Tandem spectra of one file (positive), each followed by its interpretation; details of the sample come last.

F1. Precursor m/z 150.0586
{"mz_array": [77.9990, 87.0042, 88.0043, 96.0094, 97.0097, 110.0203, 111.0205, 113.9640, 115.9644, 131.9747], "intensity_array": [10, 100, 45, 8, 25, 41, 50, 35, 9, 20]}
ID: Ion formula C5H12NO2S+; adduct and structure open. Much of the strong signal is not assigned to this ion. Eluted at 5.3 min.

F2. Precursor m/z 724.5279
{"mz_array": [67.0546, 81.0701, 86.0966, 91.0544, 93.0700, 95.0857, 146.9823, 361.2743, 364.2615, 542.4930], "intensity_array": [58, 58, 72, 53, 50, 55, 53, 100, 61, 47], "annotation": ["C5H7+", "C6H9+", "C5H12N+", "C7H7+", "C7H9+", "C7H11+", "", "C23H37O3+", "C18H39NO4P+", "C36H64NO2+"]}
ID: Ion formula probably C41H75NO7P+. This scan alone may not settle the call. Eluted at 5.4 min.

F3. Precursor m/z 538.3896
{"mz_array": [86.0966, 104.1072, 125.0003, 184.0740, 185.0774, 264.2690, 281.2954, 282.2795, 283.2830, 538.3886], "intensity_array": [17, 84, 7, 100, 6, 8, 7, 25, 9, 8], "annotation": ["C5H12N+", "C5H14NO+", "C2H6O4P+", "C5H15NO4P+", "", "C18H34N+", "", "C18H36NO+", "", "C27H57NO7P+ precursor"]}
ID: A weak lead: LPC 19:0, C27H56NO7P, [M+H]+. Eluted at 5.5 min.

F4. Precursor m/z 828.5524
{"mz_array": [57.0704, 67.0546, 81.0701, 86.0965, 91.0543, 95.0856, 146.9821, 184.0739, 645.4857, 646.4893], "intensity_array": [7, 7, 7, 74, 8, 8, 100, 75, 14, 7], "annotation": ["C4H9+", "C5H7+", "C6H9+", "C5H12N+", "C7H7+", "C7H11+", "C2H5NaO4P+", "", "", ""]}
ID: Likely formula C46H80NO8P ([M+Na]+, ion C46H80NNaO8P+). Eluted at 5.6 min.

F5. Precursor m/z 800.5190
{"mz_array": [57.0704, 86.0966, 91.0543, 95.0856, 125.0003, 146.9823, 184.0740, 185.0774, 617.4547, 618.4583], "intensity_array": [4, 47, 5, 5, 5, 53, 100, 6, 10, 5], "annotation": ["C4H9+", "C5H12N+", "C7H7+", "C7H11+", "", "C2H5NaO4P+", "", "", "", ""]}
ID: Ion formula probably C44H76NNaO8P+. Class: Glycerophospholipids. Eluted at 5.6 min.

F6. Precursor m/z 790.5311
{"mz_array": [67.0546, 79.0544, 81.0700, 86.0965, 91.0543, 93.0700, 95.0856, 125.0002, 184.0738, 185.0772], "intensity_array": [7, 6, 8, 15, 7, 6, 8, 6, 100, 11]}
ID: Small ions: 95.0856 C7H11+, 93.0700 C7H9+, 91.0543 C7H7+, 86.0965 C5H12N+, 81.0700 C6H9+, 79.0544 C6H7+, 67.0546 C5H7+. No confident formula. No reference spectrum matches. Eluted at 5.6 min.

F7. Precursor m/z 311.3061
{"mz_array": [57.0704, 70.0655, 81.0701, 84.0446, 100.1122, 140.1439, 186.2222, 198.1496, 229.2277, 311.3059], "intensity_array": [10, 22, 15, 11, 28, 40, 27, 41, 25, 100], "annotation": ["C4H9+", "C4H8N+", "C6H9+", "C4H6NO+", "C6H14N+", "C9H18N+", "C12H28N+", "", "C13H29N2O+ (loss of C6H10)", "C19H39N2O+ precursor"]}
ID: Ion formula probably C19H39N2O+. This ion alone may not settle the call. Eluted at 5.6 min.

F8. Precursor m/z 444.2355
{"mz_array": [67.0546, 81.0701, 93.0701, 95.0857, 155.0108, 183.0420, 380.2200, 398.2306, 399.2342, 444.2358], "intensity_array": [17, 24, 15, 23, 26, 20, 13, 60, 23, 100], "annotation": ["C5H7+", "C6H9+", "C7H9+", "C7H11+", "", "C10H8NaO2+", "C22H31NNaO3+ (loss of CH2O2 + H2O)", "C22H33NNaO4+ (loss of CH2O2)", "", "C23H35NNaO6+ precursor"]}
ID: Ion formula probably C23H35NNaO6+. This ion alone may not settle the call. Eluted at 5.6 min.

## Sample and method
Organism or sample type: Mus musculus
Acquired on: Q Exactive
Study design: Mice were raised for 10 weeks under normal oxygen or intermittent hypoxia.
Material: aorta
Project: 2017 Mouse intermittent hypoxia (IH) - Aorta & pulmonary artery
